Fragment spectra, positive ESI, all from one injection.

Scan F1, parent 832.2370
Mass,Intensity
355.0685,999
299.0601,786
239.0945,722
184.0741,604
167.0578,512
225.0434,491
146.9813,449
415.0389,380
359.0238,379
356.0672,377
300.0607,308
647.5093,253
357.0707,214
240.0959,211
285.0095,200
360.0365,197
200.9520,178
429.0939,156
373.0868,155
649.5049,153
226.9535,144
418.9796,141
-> Reads as siloxane background ion. This scan alone may not settle the call. Estimated probability 0.90. RT = 8.9 min

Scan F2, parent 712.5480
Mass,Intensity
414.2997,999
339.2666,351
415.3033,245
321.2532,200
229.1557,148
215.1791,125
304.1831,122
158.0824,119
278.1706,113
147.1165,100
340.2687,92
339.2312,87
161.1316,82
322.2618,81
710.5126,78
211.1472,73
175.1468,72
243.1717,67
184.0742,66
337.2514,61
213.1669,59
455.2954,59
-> [M+H]+ of C44H73NO6; a weak lead is CCCCCC=CCC=CCCCCCCCC(=O)OC1CCC2(C)C(CCC3C2CC(O)C2(C)C(C(C)CCC(=O)NCC(=O)O)CCC32)C1 or something close to it. Likely class: Steroids and steroid derivatives. Estimated probability 0.55. RT = 8.8 min.
Annotated peaks: 414.2997 C26H40NO3+; 339.2666 C24H35O+; 339.2312 C23H31O2+; 337.2514 C24H33O+; 322.2618 C16H36NO5+; 215.1791 C16H23+; 211.1472 C16H19+; 184.0742 C12H10NO+; 175.1468 C13H19+; 161.1316 C12H17+; 158.0824 C7H12NO3+; 147.1165 C11H15+
Candidates for C44H73NO6 [M+H]+, with the chance of each: CCCCCC=CCC=CCCCCCCCC(=O)OC1CCC2(C)C(CCC3C2CC(O)C2(C)C(C(C)CCC(=O)NCC(=O)O)CCC32)C1: 0.55; none of these: 0.45

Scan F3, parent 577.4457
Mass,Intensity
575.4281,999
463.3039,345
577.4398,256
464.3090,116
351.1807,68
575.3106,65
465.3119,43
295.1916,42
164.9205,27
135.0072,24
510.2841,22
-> Ion formula probably C35H61O6+. This scan alone may not settle the call. RT = 9.2 min

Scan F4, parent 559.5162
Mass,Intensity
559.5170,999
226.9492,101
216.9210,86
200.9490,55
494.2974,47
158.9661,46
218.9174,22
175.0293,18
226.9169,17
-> Reads as inorganic or metal-containing ion. Estimated probability 0.80. RT = 9.8 min

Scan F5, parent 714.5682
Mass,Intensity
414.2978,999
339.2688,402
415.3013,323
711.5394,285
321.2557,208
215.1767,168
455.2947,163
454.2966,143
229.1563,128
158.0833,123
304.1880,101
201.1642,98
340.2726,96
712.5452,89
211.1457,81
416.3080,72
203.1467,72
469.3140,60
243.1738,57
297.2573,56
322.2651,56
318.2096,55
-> Ion formula probably C44H76NO6+. This scan alone may not settle the call. Estimated probability 0.70. RT = 9.1 min.
Annotated peaks: 339.2688 C24H35O+; 321.2557 C24H33+; 318.2096 C19H28NO3+; 297.2573 C22H33+; 243.1738 C17H23O+; 229.1563 C16H21O+; 201.1642 C15H21+

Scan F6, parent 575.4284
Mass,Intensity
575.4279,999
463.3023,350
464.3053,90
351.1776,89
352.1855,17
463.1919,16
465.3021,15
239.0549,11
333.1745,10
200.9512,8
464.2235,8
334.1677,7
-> Ion C33H60NaO6+, likely [M+Na]+ of C33H60O6; structure open. Estimated probability 0.77. RT = 9.3 min.
Annotated peaks: 575.4279 C33H60NaO6+ (precursor); 463.3023 C25H44NaO6+; 351.1776 C17H28NaO6+
Candidates for C33H60O6 [M+Na]+, with the chance of each: tris(2-ethylhexyl) cyclohexane-1,2,4-tricarboxylate, CCCCC(CC)COC(=O)C1CCC(C(=O)OCC(CC)CCCC)C(C(=O)OCC(CC)CCCC)C1: 0.30; tris(2-ethylhexyl) cyclohexane-1,3,5-tricarboxylate, CCCCC(CC)COC(=O)C1CC(C(=O)OCC(CC)CCCC)CC(C(=O)OCC(CC)CCCC)C1: 0.10; tris(2-ethylhexyl) cyclohexane-1,2,3-tricarboxylate, CCCCC(CC)COC(=O)C1CCCC(C(=O)OCC(CC)CCCC)C1C(=O)OCC(CC)CCCC: 0.04; tris(6-methylheptyl) cyclohexane-1,2,4-tricarboxylate, CC(C)CCCCCOC(=O)C1CCC(C(=O)OCCCCCC(C)C)C(C(=O)OCCCCCC(C)C)C1: 0.03; none of these: 0.53

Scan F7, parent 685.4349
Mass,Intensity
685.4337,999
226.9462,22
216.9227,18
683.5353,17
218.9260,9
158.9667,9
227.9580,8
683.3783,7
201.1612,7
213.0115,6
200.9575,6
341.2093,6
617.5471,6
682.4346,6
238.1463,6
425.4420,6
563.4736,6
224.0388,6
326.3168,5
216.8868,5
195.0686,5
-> Ion formula C42H63NaO4P+; adduct and structure open. This ion alone may not settle the call. RT = 9.8 min

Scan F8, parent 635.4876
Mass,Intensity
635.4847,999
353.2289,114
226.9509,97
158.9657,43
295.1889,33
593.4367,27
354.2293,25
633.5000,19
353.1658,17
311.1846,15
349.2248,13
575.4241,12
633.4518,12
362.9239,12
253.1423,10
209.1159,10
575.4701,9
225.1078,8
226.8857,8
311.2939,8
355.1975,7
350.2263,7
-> Ion formula probably C36H68NaO7+. This scan alone may not settle the call. RT = 9.3 min

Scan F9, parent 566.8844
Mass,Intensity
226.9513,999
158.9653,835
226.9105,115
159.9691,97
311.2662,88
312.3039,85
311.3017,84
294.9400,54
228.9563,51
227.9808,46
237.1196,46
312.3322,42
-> Reads as inorganic or metal-containing ion. Estimated probability 0.80. RT = 9.6 min

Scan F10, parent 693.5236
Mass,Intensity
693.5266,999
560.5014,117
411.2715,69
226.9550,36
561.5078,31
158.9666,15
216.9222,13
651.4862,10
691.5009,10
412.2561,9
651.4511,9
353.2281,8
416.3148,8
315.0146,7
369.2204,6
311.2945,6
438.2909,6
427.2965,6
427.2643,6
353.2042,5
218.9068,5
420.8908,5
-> Reads as inorganic or metal-containing ion. Estimated probability 0.80. RT = 9.4 min

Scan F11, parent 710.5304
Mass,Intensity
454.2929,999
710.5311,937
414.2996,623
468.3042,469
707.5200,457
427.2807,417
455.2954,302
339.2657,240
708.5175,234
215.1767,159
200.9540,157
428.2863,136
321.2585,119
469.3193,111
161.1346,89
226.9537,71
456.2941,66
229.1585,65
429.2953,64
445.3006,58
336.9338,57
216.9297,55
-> Ion formula probably C42H73NNaO6+. Estimated probability 0.52. RT = 9.1 min.
Annotated peaks: 710.5311 C42H73NNaO6+ (precursor); 468.3042 C27H43NNaO4+; 454.2929 C26H41NNaO4+
Candidates for C42H73NO6 [M+Na]+, with the chance of each: CCCCCCCCCCCCCCCC(=O)OC1CCC2(C)C(CCC3C2CC(O)C2(C)C(C(C)CCC(=O)NCC(=O)O)CCC32)C1: 0.29; CCCCCCCCCCCCCCCC(=O)OC1CC2CC(O)CCC2(C)C2CCC3(C)C(C(C)CCC(=O)NCC(=O)O)CCC3C12 (in silico): 0.03; none of these: 0.68

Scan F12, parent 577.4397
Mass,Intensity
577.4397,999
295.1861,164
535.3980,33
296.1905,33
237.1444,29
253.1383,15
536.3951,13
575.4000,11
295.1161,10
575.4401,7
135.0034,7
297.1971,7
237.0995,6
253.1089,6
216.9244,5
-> Ion formula probably C35H61O6+. This scan alone may not settle the call. RT = 9.1 min

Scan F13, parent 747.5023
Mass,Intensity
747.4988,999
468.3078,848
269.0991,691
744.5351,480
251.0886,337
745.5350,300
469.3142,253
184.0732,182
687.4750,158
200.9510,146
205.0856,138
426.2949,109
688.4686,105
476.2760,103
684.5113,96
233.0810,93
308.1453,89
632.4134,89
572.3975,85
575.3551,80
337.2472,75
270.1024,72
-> Ion formula probably C43H71O10+. This scan alone may not settle the call. Estimated probability 0.83. RT = 9.1 min.
Annotated peaks: 747.4988 C43H71O10+ (precursor); 575.3551 C33H51O8+; 469.3142 C26H45O7+; 233.0810 C13H13O4+; 205.0856 C12H13O3+

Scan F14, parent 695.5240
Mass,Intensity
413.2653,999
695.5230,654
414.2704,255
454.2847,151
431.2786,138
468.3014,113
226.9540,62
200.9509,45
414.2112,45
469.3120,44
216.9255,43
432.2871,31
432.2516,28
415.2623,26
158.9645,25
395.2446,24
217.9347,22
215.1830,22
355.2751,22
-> Likely CCCCCCCCC=CCCCCCCCC(=O)OC1CCC2(C)C(C1)CC(O)C1C2CC(O)C2(C)C(C(C)CCC(=O)O)CCC12 or a close isomer (C42H72O6, [M+Na]+). Likely class: Steroids and steroid derivatives. Estimated probability 0.78. RT = 8.9 min.
Candidates for C42H72O6 [M+Na]+, with the chance of each: CCCCCCCCC=CCCCCCCCC(=O)OC1CCC2(C)C(C1)CC(O)C1C2CC(O)C2(C)C(C(C)CCC(=O)O)CCC12: 0.45; none of these: 0.55

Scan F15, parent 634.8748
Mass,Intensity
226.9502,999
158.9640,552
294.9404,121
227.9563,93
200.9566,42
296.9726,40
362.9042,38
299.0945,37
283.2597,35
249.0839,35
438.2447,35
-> Reads as inorganic or metal-containing ion. Estimated probability 0.80. RT = 9.8 min

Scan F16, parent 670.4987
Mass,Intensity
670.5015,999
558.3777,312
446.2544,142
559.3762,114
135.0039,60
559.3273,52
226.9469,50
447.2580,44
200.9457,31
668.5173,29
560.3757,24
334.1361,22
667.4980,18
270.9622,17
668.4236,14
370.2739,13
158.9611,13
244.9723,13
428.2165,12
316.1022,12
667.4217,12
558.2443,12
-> Ion formula probably C39H69NNaO6+. This ion alone may not settle the call. Estimated probability 0.55. RT = 9.3 min.
Annotated peaks: 670.5015 C39H69NNaO6+ (precursor); 558.3777 C31H53NNaO6+; 446.2544 C23H37NNaO6+; 135.0039 C5H4NaO3+

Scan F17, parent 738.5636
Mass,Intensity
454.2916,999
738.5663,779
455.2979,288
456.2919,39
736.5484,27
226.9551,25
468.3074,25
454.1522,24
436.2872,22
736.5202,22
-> [M+Na]+ of C44H77NO6; a weak lead is CCCCCCCCCCCCCCCCCC(=O)OC1CCC2(C)C(CCC3C2CC(O)C2(C)C(C(C)CCC(=O)NCC(=O)O)CCC32)C1 or something close to it. Likely class: Steroids and steroid derivatives. Estimated probability 0.51. RT = 9.4 min.
Annotated peaks: 738.5663 C44H77NNaO6+ (precursor); 454.2916 C26H41NNaO4+
Candidates for C44H77NO6 [M+Na]+, with the chance of each: CCCCCCCCCCCCCCCCCC(=O)OC1CCC2(C)C(CCC3C2CC(O)C2(C)C(C(C)CCC(=O)NCC(=O)O)CCC32)C1: 0.35; CCCCCCCCCCCCCCCCCC(=O)OC1CCC2(C)C(C1)CC(O)C1C2CCC2(C)C(C(C)CCC(=O)NCC(=O)O)CCC12 (in silico): 0.06; none of these: 0.59

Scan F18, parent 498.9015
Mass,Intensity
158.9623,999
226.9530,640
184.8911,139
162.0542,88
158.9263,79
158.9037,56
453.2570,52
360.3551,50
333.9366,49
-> Reads as inorganic or metal-containing ion. Estimated probability 0.80. RT = 9.7 min

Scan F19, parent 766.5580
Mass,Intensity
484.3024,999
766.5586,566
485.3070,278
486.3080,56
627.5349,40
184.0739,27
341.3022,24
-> Ion formula probably C45H77NNaO7+. Estimated probability 0.61. RT = 8.8 min

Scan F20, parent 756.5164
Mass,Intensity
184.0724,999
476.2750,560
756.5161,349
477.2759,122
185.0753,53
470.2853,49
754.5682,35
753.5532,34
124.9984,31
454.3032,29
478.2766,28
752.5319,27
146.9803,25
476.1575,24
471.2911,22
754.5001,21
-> Tentatively the lipid PS 35:2 (C41H76NO10P, [M+H-H2O]+). This scan alone may not settle the call. Estimated probability 0.66. RT = 8.7 min.
Annotated peaks: 756.5161 C41H75NO9P+ (precursor); 476.2750 C23H43NO7P+; 470.2853 C21H45NO8P+; 184.0724 C5H15NO4P+

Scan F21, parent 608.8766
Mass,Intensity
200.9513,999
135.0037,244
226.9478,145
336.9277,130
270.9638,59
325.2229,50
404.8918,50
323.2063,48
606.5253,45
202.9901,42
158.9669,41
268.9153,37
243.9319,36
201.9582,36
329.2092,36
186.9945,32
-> Reads as inorganic or metal-containing ion. Estimated probability 0.80. RT = 9.6 min

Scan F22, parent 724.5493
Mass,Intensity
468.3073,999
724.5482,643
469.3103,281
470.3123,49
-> Ion C43H75NNaO6+, likely [M+Na]+ of C43H75NO6; structure open. Estimated probability 0.78. RT = 9.3 min.
Annotated peaks: 724.5482 C43H75NNaO6+ (precursor); 468.3073 C27H43NNaO4+
Candidates for C43H75NO6 [M+Na]+, with the chance of each: CCCCCCCCCCCCCCCC(=O)OC1CCC2(C)C(CCC3C2CC(O)C2(C)C(C(C)CCC(=O)NCCC(=O)O)CCC32)C1 (in silico): 0.16; none of these: 0.84

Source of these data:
Source given for the study: animalia
MS platform: maXis
Preparation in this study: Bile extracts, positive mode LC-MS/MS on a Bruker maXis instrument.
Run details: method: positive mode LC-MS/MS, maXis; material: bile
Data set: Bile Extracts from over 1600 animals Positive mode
Tags: Bile Acids, Animals, Bile Salts
Accession: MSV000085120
